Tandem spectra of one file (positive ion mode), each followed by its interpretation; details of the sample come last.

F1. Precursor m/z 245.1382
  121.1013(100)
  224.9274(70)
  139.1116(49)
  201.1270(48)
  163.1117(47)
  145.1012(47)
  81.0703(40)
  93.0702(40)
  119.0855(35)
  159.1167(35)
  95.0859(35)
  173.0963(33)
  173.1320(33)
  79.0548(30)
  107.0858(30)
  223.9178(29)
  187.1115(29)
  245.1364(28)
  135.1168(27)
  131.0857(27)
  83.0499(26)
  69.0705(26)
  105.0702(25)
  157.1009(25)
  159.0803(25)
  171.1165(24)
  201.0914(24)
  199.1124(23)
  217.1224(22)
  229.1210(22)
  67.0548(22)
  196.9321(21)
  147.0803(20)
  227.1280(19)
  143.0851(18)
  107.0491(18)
Precursor loses H2O to 227.1280. Fragments: 163.1117 C11H15O+, 139.1116 C9H15O+. Best ion formula, uncertain: C12H21O5+. tR 216 s.

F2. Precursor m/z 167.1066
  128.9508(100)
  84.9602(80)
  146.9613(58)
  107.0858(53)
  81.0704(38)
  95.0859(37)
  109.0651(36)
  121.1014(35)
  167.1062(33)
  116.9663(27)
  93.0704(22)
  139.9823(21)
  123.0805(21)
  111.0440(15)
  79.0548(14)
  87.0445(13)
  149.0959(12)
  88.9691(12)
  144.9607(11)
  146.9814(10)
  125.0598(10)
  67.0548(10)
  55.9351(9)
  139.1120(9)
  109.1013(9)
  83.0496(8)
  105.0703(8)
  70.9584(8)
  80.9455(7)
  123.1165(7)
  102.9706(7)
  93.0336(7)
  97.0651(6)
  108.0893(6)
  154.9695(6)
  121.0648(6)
Precursor loses H2O to 149.0959, C4H8 to 111.0440, C2H4O2 to 107.0858. Assigned ions: 123.0805 C8H11O+, 109.0651 C7H9O+, 107.0858 C8H11+, 95.0859 C7H11+, 93.0704 C7H9+, 81.0704 C6H9+. Likely formula C10H14O2 ([M+H]+, ion C10H15O2+). tR 217 s.

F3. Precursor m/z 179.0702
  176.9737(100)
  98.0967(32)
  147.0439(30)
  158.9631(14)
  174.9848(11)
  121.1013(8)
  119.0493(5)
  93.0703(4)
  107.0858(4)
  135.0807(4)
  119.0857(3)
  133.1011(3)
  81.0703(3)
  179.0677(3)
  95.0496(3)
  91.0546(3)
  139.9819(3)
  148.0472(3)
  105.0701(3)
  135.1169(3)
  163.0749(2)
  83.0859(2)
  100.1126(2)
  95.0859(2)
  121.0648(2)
Precursor loses CH4O to 147.0439. Fragment formulas: 147.0439 C9H7O2+, 119.0493 C8H7O+, 93.0703 C7H9+. Likely formula C10H10O3 ([M+H]+, ion C10H11O3+). Some main peaks are unassigned, so the spectrum may be mixed. tR 218 s.

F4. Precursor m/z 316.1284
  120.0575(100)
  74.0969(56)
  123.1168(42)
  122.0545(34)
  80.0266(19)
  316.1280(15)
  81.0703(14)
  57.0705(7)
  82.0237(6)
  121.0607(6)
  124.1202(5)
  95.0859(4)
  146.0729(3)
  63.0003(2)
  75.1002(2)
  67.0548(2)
Low-mass fragments fit 123.1168 C9H15+, 81.0703 C6H9+, 74.0969 C4H12N+. Ranked ion formulas (unconfirmed): C16H18N3O4+ (score 0.09, explains 65%). tR 218 s.

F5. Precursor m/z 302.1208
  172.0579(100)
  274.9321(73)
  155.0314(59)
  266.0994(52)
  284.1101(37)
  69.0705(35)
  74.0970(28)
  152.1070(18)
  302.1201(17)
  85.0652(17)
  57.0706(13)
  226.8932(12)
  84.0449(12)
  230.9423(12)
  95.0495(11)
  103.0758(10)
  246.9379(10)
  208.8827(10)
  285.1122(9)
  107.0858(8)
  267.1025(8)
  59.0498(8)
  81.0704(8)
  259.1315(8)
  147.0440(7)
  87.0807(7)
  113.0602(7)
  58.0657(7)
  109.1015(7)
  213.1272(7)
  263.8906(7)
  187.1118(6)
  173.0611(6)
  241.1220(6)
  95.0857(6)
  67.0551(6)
Precursor loses H2O to 284.1101, 2 H2O to 266.0994. Low-mass fragments fit 152.1070 C9H14NO+, 85.0652 C5H9O+, 74.0970 C4H12N+. tR 219 s.

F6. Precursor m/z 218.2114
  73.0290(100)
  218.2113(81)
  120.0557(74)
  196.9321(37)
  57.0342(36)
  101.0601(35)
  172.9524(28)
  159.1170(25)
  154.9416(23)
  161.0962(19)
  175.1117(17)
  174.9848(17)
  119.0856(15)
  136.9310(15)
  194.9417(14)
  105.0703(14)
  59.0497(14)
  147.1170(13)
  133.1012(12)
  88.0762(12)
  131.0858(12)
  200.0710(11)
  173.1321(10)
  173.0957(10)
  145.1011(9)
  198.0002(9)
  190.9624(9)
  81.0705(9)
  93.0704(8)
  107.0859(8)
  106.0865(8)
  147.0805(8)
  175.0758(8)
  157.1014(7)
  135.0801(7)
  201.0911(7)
Assigned ions: 101.0601 C5H9O2+, 73.0290 C3H5O2+, 57.0342 C3H5O+. Best ion formula, uncertain: C12H28NO2+. Some main peaks are unassigned, so the spectrum may be mixed. tR 220 s.

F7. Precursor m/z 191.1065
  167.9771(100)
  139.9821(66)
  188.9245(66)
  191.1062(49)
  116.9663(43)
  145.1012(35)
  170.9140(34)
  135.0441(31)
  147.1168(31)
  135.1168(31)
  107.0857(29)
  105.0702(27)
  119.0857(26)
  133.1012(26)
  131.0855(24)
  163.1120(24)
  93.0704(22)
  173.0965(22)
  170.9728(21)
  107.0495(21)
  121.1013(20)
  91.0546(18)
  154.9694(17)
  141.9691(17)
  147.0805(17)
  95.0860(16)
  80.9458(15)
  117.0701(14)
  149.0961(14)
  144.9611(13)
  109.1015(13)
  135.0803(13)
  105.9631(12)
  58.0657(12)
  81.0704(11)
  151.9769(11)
Precursor loses CO2 to 147.1168, CH2O2 to 145.1012, C4H8 to 135.0441, C2H4O2 to 131.0855. Fragments: 147.1168 C11H15+, 145.1012 C11H13+, 135.1168 C10H15+, 135.0441 C8H7O2+. Best ion formula, uncertain: C12H15O2+. tR 221 s.

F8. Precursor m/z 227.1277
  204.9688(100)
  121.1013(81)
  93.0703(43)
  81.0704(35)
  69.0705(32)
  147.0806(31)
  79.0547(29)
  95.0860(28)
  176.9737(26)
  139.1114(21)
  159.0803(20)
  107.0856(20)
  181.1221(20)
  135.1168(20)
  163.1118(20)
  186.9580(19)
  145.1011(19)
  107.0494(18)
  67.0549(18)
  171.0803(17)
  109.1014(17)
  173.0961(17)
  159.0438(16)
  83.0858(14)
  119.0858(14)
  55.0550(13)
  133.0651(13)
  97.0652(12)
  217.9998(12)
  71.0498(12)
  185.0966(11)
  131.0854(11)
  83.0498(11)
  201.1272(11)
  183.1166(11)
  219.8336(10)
Precursor loses CH2O2 to 181.1221, CH2O2 + H2O to 163.1118, C5H8O4 to 95.0860, C6H10O4 to 81.0704. Assigned ions: 93.0703 C7H9+, 81.0704 C6H9+, 69.0705 C5H9+. Likely formula C12H18O4 ([M+H]+, ion C12H19O4+). tR 223 s.

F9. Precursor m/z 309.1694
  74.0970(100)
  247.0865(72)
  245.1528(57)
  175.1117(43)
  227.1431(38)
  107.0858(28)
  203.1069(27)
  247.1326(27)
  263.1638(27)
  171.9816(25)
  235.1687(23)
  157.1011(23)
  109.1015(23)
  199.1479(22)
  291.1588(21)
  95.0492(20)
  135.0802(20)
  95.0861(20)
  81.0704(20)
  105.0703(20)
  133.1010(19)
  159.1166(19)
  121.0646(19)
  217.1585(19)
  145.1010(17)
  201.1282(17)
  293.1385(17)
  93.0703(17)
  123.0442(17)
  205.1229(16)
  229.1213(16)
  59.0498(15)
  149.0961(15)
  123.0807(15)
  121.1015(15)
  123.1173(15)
Precursor loses H2O to 291.1588, CH2O2 to 263.1638, C2H2O3 to 235.1687. The ion is C17H25O5+. tR 223 s.

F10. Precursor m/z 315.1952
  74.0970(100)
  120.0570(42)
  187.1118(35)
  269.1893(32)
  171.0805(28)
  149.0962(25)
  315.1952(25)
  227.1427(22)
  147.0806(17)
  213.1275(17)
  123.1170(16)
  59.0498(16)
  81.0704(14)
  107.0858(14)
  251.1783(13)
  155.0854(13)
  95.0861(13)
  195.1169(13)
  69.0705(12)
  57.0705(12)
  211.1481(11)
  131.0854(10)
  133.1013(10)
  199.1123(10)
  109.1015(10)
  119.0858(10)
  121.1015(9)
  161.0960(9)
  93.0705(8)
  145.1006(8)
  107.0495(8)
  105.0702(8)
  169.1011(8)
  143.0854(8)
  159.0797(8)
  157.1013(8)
Assigned ions: 227.1427 C16H19O+, 187.1118 C13H15O+, 171.0805 C12H11O+, 149.0962 C10H13O+. The ion is C20H27O3+. tR 223 s.

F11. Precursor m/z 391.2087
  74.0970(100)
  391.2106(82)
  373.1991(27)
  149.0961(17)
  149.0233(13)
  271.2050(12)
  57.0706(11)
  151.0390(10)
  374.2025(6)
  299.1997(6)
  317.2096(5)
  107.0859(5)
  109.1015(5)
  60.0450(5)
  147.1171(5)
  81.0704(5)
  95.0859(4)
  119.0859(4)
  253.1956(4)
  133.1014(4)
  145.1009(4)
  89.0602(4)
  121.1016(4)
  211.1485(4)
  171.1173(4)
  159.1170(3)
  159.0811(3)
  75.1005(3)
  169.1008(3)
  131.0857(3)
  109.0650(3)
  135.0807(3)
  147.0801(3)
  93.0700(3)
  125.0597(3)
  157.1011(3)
Precursor loses H2O to 373.1991. Fragment formulas: 373.1991 C20H30NaO5+, 149.0961 C10H13O+, 149.0233 C8H5O3+, 57.0706 C4H9+. Likely formula C20H32O6 ([M+Na]+, ion C20H32NaO6+). tR 224 s.

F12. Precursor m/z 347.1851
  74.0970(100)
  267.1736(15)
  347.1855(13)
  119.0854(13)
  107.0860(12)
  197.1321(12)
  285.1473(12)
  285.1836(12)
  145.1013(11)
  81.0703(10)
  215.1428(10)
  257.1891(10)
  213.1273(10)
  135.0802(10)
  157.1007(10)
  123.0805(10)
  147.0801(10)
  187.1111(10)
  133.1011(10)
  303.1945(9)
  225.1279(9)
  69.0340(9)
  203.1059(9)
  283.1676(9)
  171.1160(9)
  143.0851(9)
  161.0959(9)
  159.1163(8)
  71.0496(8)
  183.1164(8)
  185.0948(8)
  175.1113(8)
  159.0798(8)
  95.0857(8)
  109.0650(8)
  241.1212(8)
Precursor loses C5H8O4 to 215.1428. Fragments: 197.1321 C15H17+, 119.0854 C9H11+, 107.0860 C8H11+. The ion is C20H27O5+. tR 224 s.

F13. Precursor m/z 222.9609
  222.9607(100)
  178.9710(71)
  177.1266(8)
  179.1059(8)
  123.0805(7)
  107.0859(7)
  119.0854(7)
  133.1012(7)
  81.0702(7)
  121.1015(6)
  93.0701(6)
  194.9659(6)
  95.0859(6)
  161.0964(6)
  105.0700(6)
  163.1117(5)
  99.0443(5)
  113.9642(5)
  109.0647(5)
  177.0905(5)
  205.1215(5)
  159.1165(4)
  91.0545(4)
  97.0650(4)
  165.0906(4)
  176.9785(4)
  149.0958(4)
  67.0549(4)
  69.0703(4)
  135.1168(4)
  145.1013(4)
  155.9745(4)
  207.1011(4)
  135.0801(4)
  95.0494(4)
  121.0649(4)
Precursor loses CO2 to 178.9710. tR 225 s.

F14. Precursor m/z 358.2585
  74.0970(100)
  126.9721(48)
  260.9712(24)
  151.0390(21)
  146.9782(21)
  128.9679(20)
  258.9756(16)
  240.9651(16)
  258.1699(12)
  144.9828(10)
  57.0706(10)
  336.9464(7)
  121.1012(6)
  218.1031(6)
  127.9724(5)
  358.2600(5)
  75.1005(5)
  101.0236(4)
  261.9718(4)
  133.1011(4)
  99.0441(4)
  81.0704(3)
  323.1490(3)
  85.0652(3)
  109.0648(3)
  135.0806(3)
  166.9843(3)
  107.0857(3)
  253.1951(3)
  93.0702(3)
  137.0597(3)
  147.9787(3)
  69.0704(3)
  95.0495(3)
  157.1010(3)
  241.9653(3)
Fragments: 258.1699 C13H24NO4+, 218.1031 C9H16NO5+, 151.0390 C8H7O3+, 57.0706 C4H9+. Best ion formula, uncertain: C19H36NO5+. Some main peaks are unassigned, so the spectrum may be mixed. tR 225 s.

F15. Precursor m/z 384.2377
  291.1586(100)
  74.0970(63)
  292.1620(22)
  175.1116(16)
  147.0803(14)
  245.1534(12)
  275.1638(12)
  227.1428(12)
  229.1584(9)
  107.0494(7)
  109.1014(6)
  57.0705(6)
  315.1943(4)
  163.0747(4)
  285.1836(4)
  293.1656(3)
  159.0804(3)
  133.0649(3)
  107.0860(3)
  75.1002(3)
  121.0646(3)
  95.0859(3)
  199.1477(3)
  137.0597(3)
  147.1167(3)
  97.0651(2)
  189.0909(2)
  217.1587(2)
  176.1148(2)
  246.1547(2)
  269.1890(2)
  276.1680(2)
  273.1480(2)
Peaks explained: 175.1116 C12H15O+, 147.0803 C10H11O+. Best ion formula, uncertain: C20H34NO6+. tR 227 s.

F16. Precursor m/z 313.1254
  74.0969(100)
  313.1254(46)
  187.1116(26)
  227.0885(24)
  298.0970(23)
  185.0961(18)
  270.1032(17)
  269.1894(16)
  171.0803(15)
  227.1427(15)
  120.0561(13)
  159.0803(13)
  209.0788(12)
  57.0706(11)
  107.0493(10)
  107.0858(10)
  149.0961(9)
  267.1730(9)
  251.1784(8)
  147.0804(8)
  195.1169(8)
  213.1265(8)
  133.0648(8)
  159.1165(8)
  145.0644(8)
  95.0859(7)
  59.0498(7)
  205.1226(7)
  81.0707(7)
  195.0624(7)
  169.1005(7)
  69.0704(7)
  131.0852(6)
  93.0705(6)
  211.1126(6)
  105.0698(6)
Best ion formula, uncertain: C13H22NaO7+. Another ion of the same compound would help confirm this. Some main peaks are unassigned, so the spectrum may be mixed. tR 227 s.

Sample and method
Source given for the study: environmental samples
MS platform: Q Exactive HF
Preparation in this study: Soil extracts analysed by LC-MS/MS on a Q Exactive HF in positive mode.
Sample: material: forest soil; method: positive mode LC-MS/MS, Q Exactive HF; setting: forest
Dataset: Tuebingen Forest Soil Meta-Metabolome
MassIVE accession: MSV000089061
